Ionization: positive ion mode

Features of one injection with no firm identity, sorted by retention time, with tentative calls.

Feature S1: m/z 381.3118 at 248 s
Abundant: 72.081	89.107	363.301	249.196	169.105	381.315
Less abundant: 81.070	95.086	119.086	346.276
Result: Neutral losses: H2O to 363.301, H2O + NH3 to 346.276. Ion C22H41N2O3+, likely [M+H]+ of C22H40N2O3; structure open.
Ranked candidates for C22H40N2O3 [M+H]+: CCCCCC(O)C=CC1CCC(=O)C1CCCCC(=O)NCCCCN (in silico) 0.11; other 0.89

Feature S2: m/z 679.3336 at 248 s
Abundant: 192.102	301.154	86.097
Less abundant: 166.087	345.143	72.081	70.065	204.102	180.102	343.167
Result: Fragments with one fitting formula: 86.097 C5H12N+, 72.081 C4H10N+, 70.065 C4H8N+. No confident formula. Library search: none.

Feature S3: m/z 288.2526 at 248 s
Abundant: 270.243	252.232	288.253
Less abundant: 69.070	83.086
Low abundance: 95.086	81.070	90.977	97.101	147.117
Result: Neutral losses: H2O to 270.243, 2 H2O to 252.232. A weak lead: SPB 16:1;O3, C16H33NO3, [M+H]+.

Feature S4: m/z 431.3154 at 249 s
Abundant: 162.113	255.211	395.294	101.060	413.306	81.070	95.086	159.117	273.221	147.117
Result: Neutral losses: H2O to 413.306, 2 H2O to 395.294. Ion formula C27H43O4+; adduct and structure open. Likely class: Steroids and steroid derivatives.

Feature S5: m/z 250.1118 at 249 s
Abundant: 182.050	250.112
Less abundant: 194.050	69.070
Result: Neutral losses: C4H8 to 194.050, C5H8 to 182.050. [M+H]+ of C11H15N5S; best candidate, uncertain: N-(3-methylbut-2-enyl)-2-methylsulfanyl-7H-purin-6-amine, CSc1nc(NCC=C(C)C)c2[nH]cnc2n1.
Ranked candidates for C11H15N5S [M+H]+: N-(3-methylbut-2-enyl)-2-methylsulfanyl-7H-purin-6-amine, CSc1nc(NCC=C(C)C)c2[nH]cnc2n1 0.62; other 0.38

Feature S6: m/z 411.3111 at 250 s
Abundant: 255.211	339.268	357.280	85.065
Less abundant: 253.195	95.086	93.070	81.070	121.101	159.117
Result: Neutral losses: 3 H2O to 357.280. Ion C24H43O5+, likely [M+H]+ of C24H42O5; structure open. Likely class: Steroids and steroid derivatives.

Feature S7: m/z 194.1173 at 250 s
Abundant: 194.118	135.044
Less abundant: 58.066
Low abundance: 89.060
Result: Neutral losses: C3H9N to 135.044. [M]+ of C11H16NO2; best candidate, uncertain: (4-carboxyphenyl)methyl-trimethylazanium, C[N+](C)(C)Cc1ccc(C(=O)O)cc1.
Ranked candidates for C11H16NO2 [M]+: (4-carboxyphenyl)methyl-trimethylazanium, C[N+](C)(C)Cc1ccc(C(=O)O)cc1 0.58; (3-carboxyphenyl)methyl-trimethylazanium, C[N+](C)(C)Cc1cccc(C(=O)O)c1 0.06; other 0.36

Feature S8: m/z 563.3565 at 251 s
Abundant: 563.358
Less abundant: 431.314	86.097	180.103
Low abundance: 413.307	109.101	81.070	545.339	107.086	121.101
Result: Neutral losses: C5H8O4 to 431.314. Fragments with one fitting formula: 121.101 C9H13+, 109.101 C8H13+, 107.086 C8H11+, 86.097 C5H12N+, 81.070 C6H9+. No confident formula. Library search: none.

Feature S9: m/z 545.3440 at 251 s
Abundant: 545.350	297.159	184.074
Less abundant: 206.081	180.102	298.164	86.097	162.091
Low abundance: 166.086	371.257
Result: Fragments with one fitting formula: 86.097 C5H12N+. No confident formula. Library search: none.

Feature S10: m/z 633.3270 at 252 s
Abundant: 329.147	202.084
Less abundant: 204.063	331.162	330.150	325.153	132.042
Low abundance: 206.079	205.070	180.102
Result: Best ion formula, uncertain: C33H46N4NaO7+. This ion alone may not settle the call.

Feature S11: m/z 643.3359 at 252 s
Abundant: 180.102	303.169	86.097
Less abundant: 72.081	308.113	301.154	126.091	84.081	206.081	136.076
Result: Fragments with one fitting formula: 136.076 C8H10NO+, 126.091 C7H12NO+, 86.097 C5H12N+, 84.081 C5H10N+, 72.081 C4H10N+. No confident formula. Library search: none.

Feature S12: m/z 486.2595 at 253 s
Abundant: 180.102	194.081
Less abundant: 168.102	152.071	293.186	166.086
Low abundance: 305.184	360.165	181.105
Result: Ion C26H36N3O6+, likely [M+H]+ of C26H35N3O6; structure open.
Ranked candidates for C26H35N3O6 [M+H]+: CCC1C(=O)NC(Cc2[nH]c(Cc3[nH]c(C=O)c(C)c3CCC(=O)O)c(CCC(=O)O)c2C)C1C (in silico) 0.12; other 0.88

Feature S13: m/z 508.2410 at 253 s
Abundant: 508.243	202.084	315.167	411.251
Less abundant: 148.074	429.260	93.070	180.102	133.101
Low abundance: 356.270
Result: Ion C26H35N3NaO6+, likely [M+Na]+ of C26H35N3O6; structure open. This ion alone may not settle the call.

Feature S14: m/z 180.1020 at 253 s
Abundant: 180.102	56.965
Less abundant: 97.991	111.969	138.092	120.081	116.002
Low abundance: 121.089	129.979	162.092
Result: Neutral losses: H2O to 162.092, C2H2O to 138.092, C2H4O2 to 120.081. Ion formula C10H14NO2+; adduct and structure open.

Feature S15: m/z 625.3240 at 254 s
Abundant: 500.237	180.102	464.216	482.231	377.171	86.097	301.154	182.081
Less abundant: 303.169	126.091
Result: Ion C33H45N4O8+, likely [M+H]+ of C33H44N4O8; structure open. Likely class: Tetrapyrroles and derivatives.

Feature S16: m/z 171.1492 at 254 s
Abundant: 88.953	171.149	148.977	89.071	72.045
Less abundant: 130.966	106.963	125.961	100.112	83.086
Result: Ion C9H19N2O+, likely [M+H]+ of C9H18N2O; structure open. Some main peaks are unassigned, so the spectrum may be mixed.

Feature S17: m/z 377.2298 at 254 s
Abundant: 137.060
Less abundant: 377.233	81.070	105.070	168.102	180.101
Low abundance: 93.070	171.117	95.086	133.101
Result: Best ion formula, uncertain: C20H34NaO5+.

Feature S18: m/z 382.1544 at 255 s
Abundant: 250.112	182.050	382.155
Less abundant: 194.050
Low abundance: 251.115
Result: Neutral losses: C5H8O4 to 250.112. [M+H]+ of C16H23N5O4S, probably CSc1nc(NCC=C(C)C)c2ncn(C3OC(CO)C(O)C3O)c2n1. Likely class: Purine nucleosides.
Ranked candidates for C16H23N5O4S [M+H]+: CSc1nc(NCC=C(C)C)c2ncn(C3OC(CO)C(O)C3O)c2n1 0.74; other 0.26

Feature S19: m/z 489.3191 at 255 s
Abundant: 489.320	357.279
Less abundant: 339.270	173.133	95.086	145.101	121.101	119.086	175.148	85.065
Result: Best ion formula, uncertain: C29H45O6+. This ion alone may not settle the call.

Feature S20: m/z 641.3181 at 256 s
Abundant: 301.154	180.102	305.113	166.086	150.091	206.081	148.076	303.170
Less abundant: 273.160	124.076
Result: Best ion formula, uncertain: C33H45N4O9+. This ion alone may not settle the call.

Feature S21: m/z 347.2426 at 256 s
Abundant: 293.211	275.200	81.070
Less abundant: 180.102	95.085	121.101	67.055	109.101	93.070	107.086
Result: Neutral losses: 3 H2O to 293.211. Ion C18H35O6+, likely [M+H]+ of C18H34O6; structure open. Likely class: Fatty Acyls.
Ranked candidates for C18H34O6 [M+H]+: Phloionic acid, O=C(O)CCCCCCCC(O)C(O)CCCCCCCC(=O)O 0.30; other 0.70

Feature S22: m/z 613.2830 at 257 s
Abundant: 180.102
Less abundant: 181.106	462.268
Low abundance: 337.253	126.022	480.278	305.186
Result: Tentatively 3-Sulfocholyltaurine, CC(CCC(=O)NCCS(=O)(=O)O)C1CCC2C3C(O)CC4CC(OS(=O)(=O)O)CCC4(C)C3CC(O)C12C or a related isomer (C26H45NO10S2, [M+NH4]+). Likely class: Steroids and steroid derivatives.
Ranked candidates for C26H45NO10S2 [M+NH4]+: 3-Sulfocholyltaurine, CC(CCC(=O)NCCS(=O)(=O)O)C1CCC2C3C(O)CC4CC(OS(=O)(=O)O)CCC4(C)C3CC(O)C12C 0.13; CC(CCC(=O)NCCS(=O)(=O)O)C1CCC2C3C(OS(=O)(=O)O)CC4CC(O)CCC4(C)C3CC(O)C12C 0.06; CC(CCC(=O)NCCS(=O)(=O)O)C1CCC2C3C(OS(=O)(=O)O)C(O)C4CC(O)CCC4(C)C3CCC12C 0.04; other 0.77

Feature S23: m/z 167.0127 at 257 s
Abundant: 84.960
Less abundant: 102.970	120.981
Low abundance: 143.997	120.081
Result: Likely inorganic or metal-containing ion.

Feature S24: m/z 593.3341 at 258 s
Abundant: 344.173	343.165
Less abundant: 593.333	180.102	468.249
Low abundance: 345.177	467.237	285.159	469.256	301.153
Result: [M+H]+ of C33H44N4O6; best candidate, uncertain: Urobilinogen, CCC1=C(C)C(Cc2[nH]c(Cc3[nH]c(CC4NC(=O)C(C)=C4CC)c(C)c3CCC(=O)O)c(CCC(=O)O)c2C)NC1=O. Likely class: Tetrapyrroles and derivatives.
Ranked candidates for C33H44N4O6 [M+H]+: Urobilinogen, CCC1=C(C)C(Cc2[nH]c(Cc3[nH]c(CC4NC(=O)C(C)=C4CC)c(C)c3CCC(=O)O)c(CCC(=O)O)c2C)NC1=O 0.60; CCC=C(C)C(Cc1[nH]c(C=C2N=C(CC3NC(=O)C(C)=C3CC)C(C)=C2CCC(=O)O)c(CCC(=O)O)c1C)NC=O 0.05; other 0.35

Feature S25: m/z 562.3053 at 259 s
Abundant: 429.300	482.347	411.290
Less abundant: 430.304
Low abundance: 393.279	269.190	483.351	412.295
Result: Ion formula C27H48NO9S+; adduct and structure open. This scan alone may not settle the call.

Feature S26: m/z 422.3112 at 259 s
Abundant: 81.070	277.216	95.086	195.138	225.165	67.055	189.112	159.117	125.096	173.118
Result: Likely the lipid MG 18:1;O3 (C21H40O7, [M+NH4]+).

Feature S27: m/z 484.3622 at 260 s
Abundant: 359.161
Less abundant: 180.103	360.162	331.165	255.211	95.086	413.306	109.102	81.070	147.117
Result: Fragments with one fitting formula: 147.117 C11H15+, 109.102 C8H13+, 95.086 C7H11+, 81.070 C6H9+. No confident formula. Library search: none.

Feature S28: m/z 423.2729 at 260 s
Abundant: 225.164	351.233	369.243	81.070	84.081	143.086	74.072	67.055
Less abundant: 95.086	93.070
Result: Neutral losses: 3 H2O to 369.243. Fragments with one fitting formula: 143.086 C11H11+, 95.086 C7H11+, 93.070 C7H9+, 84.081 C5H10N+, 81.070 C6H9+, 74.072 C2H8N3+, 67.055 C5H7+. No confident formula. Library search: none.

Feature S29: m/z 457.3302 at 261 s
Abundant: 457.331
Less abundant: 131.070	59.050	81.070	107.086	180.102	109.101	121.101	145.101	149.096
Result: Fragments with one fitting formula: 145.101 C11H13+, 131.070 C6H11O3+, 121.101 C9H13+, 109.101 C8H13+, 107.086 C8H11+, 81.070 C6H9+, 59.050 C3H7O+. No confident formula. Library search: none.

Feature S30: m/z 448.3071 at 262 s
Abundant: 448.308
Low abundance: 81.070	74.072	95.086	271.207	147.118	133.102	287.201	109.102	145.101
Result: Ion formula C26H42NO5+; adduct and structure open. This scan alone may not settle the call.

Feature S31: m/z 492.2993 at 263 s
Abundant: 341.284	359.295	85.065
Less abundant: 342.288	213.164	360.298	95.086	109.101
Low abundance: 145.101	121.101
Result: Ion C24H46NO7S+, likely [M+NH4]+ of C24H42O7S; structure open.

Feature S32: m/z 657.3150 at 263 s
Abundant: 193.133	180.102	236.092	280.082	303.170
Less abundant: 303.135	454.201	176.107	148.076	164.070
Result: No confident formula. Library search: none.

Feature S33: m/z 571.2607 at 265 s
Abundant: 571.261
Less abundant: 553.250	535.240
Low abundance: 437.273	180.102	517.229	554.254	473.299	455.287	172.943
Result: Neutral losses: H2O to 553.250, 2 H2O to 535.240, 3 H2O to 517.229. Formula candidates: C25H39N4O11+, score 0.38; C29H44KN2O5S+, score 0.08. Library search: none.

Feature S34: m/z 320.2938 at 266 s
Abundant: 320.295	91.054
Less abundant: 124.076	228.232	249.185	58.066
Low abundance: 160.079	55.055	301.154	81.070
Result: Best ion formula, uncertain: C21H38NO+. This scan alone may not settle the call.
Ranked candidates: 1-[ethenyl(7-methyltridecan-7-yl)amino]penta-1,4-dien-3-one, C=CC(=O)C=CN(C=C)C(C)(CCCCCC)CCCCCC as [M+H]+ 0.15; benzyl-(2-hydroxydodecyl)-dimethylazanium, CCCCCCCCCCC(O)C[N+](C)(C)Cc1ccccc1 as [M]+ 0.09; other 0.76
